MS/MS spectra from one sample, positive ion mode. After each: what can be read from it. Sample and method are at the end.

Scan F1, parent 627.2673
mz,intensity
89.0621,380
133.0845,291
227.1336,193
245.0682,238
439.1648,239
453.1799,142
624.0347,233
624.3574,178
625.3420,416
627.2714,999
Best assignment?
Tentative composition C36H39N2O8+. This ion alone may not settle the call. It comes off at 4.9 min.

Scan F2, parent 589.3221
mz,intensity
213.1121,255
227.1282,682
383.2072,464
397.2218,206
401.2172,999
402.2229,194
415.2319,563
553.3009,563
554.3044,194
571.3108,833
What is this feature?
Tentative composition C29H49O12+. It comes off at 4.9 min.
Peaks:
213.1121 = C11H17O4+
227.1282 = C12H19O4+
383.2072 = C20H31O7+
397.2218 = C21H33O7+
401.2172 = C20H33O8+
415.2319 = C21H35O8+
553.3009 = C29H45O10+ (loss of 2 H2O)
571.3108 = C29H47O11+ (loss of H2O)

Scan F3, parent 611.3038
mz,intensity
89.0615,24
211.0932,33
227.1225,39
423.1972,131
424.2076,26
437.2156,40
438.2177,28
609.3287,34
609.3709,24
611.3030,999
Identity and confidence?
Tentative composition C29H48NaO12+. It comes off at 4.9 min.
Peaks:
211.0932 = C9H16NaO4+
423.1972 = C20H32NaO8+
611.3030 = precursor

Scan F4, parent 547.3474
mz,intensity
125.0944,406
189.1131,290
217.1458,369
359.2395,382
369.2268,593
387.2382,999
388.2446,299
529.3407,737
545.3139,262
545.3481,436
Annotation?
Ion formula C28H51O10+; adduct and structure open. This scan alone may not settle the call. It comes off at 4.9 min.

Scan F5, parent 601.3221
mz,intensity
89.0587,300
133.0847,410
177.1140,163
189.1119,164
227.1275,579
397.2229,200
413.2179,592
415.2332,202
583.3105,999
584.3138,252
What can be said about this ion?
Tentative composition C30H49O12+. Estimated probability 0.59. It comes off at 4.9 min.
Peaks:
89.0587 = C4H9O2+
189.1119 = C9H17O4+
227.1275 = C12H19O4+
397.2229 = C21H33O7+
413.2179 = C21H33O8+
415.2332 = C21H35O8+
583.3105 = C30H47O11+ (loss of H2O)

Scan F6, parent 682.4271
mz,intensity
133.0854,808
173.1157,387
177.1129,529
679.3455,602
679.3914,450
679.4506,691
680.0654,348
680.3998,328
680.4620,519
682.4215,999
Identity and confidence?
Unknown. It comes off at 4.9 min.

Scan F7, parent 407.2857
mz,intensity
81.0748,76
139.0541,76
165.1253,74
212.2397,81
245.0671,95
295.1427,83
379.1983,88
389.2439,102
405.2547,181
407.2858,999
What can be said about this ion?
Tentative composition C21H40N2NaO4+. This ion alone may not settle the call. It comes off at 5.0 min.

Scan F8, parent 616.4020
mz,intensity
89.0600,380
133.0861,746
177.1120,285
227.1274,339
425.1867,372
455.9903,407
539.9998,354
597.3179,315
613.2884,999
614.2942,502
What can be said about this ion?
Low-mass fragments fit 133.0861 C6H13O3+, 89.0600 C4H9O2+. It comes off at 5.0 min.

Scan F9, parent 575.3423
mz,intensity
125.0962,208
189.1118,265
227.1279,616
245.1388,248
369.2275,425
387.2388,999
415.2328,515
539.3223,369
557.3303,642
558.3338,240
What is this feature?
Tentative composition C29H51O11+. It comes off at 5.0 min.
Peaks:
125.0962 = C8H13O+
189.1118 = C9H17O4+
227.1279 = C12H19O4+
245.1388 = C12H21O5+
369.2275 = C20H33O6+
387.2388 = C20H35O7+
415.2328 = C21H35O8+
539.3223 = C29H47O9+ (loss of 2 H2O)
557.3303 = C29H49O10+ (loss of H2O)

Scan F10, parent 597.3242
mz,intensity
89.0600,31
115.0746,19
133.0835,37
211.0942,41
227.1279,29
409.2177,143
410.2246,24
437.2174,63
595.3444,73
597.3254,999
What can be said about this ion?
Tentative composition C29H50NaO11+. It comes off at 5.0 min.
Peaks:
89.0600 = C4H9O2+
115.0746 = C6H11O2+
211.0942 = C9H16NaO4+
227.1279 = C12H19O4+
409.2177 = C20H34NaO7+
597.3254 = precursor

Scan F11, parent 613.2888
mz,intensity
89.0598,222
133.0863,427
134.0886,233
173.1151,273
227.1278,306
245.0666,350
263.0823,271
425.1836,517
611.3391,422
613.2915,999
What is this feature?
Low-mass fragments fit 133.0863 C6H13O3+, 89.0598 C4H9O2+. It comes off at 5.0 min.

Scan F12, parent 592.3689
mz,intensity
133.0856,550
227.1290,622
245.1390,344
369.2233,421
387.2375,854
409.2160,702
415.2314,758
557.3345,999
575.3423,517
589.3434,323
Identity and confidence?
Ion formula C29H54NO11+; adduct and structure open. It comes off at 5.0 min.

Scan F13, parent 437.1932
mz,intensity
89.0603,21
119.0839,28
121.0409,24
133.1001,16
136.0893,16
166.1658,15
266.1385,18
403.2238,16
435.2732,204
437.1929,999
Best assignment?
Tentative composition C24H30NaO6+. This scan alone may not settle the call. It comes off at 5.0 min.

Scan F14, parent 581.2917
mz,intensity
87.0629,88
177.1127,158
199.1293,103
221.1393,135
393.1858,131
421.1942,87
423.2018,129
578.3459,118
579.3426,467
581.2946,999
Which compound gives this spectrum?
No confident match or formula. It comes off at 5.0 min.

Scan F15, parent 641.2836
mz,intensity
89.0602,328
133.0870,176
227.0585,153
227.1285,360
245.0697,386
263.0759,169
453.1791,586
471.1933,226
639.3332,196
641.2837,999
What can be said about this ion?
Low-mass fragments fit 89.0602 C4H9O2+. It comes off at 5.0 min.

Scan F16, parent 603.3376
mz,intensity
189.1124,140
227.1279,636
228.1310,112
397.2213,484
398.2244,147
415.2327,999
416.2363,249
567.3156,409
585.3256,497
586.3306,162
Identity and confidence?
Tentative composition C30H51O12+. It comes off at 5.1 min.
Peaks:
189.1124 = C9H17O4+
227.1279 = C12H19O4+
397.2213 = C21H33O7+
415.2327 = C21H35O8+
567.3156 = C30H47O10+ (loss of 2 H2O)
585.3256 = C30H49O11+ (loss of H2O)

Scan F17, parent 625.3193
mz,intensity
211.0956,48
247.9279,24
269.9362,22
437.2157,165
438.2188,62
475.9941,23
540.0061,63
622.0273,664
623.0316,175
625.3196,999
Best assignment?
Tentative composition C30H50NaO12+. This ion alone may not settle the call. It comes off at 5.1 min.

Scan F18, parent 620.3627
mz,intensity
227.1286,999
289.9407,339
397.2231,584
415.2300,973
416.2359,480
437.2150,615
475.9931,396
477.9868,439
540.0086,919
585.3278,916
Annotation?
Tentative composition C30H54NO12+. Some main peaks are unassigned, so the spectrum may be mixed. It comes off at 5.1 min.

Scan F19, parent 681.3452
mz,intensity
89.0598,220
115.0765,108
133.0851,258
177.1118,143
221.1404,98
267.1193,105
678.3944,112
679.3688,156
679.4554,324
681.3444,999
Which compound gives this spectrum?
Tentative composition C33H54NaO13+. It comes off at 5.1 min.

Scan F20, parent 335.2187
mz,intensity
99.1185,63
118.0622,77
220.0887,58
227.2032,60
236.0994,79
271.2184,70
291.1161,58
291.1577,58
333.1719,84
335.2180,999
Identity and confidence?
Tentative composition C18H32NaO4+. This scan alone may not settle the call. It comes off at 5.1 min.

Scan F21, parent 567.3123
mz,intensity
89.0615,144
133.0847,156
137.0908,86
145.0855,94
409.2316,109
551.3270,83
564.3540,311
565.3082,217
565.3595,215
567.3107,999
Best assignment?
Tentative composition C28H48NaO10+. This scan alone may not settle the call. It comes off at 5.1 min.

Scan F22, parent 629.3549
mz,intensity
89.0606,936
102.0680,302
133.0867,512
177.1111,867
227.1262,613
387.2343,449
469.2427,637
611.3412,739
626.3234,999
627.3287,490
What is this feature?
Unassigned. It comes off at 5.1 min.

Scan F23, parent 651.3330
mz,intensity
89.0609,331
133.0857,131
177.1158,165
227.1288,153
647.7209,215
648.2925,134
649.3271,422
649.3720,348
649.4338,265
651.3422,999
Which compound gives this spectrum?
Low-mass fragments fit 133.0857 C6H13O3+. It comes off at 5.1 min.

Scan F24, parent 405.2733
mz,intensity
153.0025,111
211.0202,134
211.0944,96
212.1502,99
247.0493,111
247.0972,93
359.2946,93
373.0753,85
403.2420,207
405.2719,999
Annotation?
Tentative composition C21H38N2NaO4+. This ion alone may not settle the call. It comes off at 5.1 min.

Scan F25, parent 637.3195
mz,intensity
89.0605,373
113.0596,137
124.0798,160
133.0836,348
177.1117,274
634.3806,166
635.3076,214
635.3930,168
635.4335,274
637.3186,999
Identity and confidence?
Low-mass fragments fit 113.0596 C6H9O2+. It comes off at 5.1 min.

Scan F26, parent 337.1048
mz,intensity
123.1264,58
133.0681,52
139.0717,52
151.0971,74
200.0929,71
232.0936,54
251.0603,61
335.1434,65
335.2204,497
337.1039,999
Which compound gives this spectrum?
Tentative composition C18H18NaO5+. This scan alone may not settle the call. It comes off at 5.2 min.

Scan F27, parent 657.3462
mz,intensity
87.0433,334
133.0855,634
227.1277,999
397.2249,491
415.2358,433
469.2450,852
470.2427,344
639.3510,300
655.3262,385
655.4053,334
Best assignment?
Low-mass fragments fit 87.0433 C4H7O2+. It comes off at 5.2 min.

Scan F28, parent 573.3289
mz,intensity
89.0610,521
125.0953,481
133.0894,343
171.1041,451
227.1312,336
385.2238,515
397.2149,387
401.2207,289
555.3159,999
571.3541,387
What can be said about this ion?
Tentative composition C30H45N4O7+. This scan alone may not settle the call. Estimated probability 0.74. It comes off at 5.2 min.
Peaks:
125.0953 = C8H13O+
171.1041 = C12H13N+•
385.2238 = C21H29N4O3+
397.2149 = C28H29O2+
401.2207 = C23H31NO5+•
555.3159 = C30H43N4O6+ (loss of H2O)

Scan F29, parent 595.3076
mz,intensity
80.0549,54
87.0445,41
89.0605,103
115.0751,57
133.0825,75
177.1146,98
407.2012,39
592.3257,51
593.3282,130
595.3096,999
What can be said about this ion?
Tentative composition C30H44N4NaO7+. This ion alone may not settle the call. Estimated probability 0.66. It comes off at 5.2 min.
Peaks:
87.0445 = C4H7O2+
115.0751 = C6H11O2+
595.3096 = precursor

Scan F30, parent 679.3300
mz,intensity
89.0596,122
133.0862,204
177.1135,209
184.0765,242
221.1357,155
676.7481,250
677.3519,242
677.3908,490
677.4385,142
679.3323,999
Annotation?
Low-mass fragments fit 133.0862 C6H13O3+, 89.0596 C4H9O2+. It comes off at 5.2 min.

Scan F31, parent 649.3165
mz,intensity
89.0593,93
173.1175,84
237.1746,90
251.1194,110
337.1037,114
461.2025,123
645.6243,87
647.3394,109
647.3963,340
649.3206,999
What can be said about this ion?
Low-mass fragments fit 173.1175 C9H17O3+, 89.0593 C4H9O2+. It comes off at 5.2 min.

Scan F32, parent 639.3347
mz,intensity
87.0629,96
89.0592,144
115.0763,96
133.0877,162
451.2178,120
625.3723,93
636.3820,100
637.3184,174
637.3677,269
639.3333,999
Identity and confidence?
Tentative composition C31H52NaO12+. This scan alone may not settle the call. It comes off at 5.2 min.

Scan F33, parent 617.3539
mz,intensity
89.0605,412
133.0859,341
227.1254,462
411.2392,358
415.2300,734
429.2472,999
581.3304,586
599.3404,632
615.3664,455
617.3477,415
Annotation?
Ion formula C31H53O12+; adduct and structure open. This scan alone may not settle the call. It comes off at 5.2 min.

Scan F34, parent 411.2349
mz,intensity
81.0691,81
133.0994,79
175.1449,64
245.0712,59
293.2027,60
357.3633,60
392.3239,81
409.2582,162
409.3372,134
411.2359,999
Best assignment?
Ion formula C20H36NaO7+; adduct and structure open. This ion alone may not settle the call. It comes off at 5.3 min.
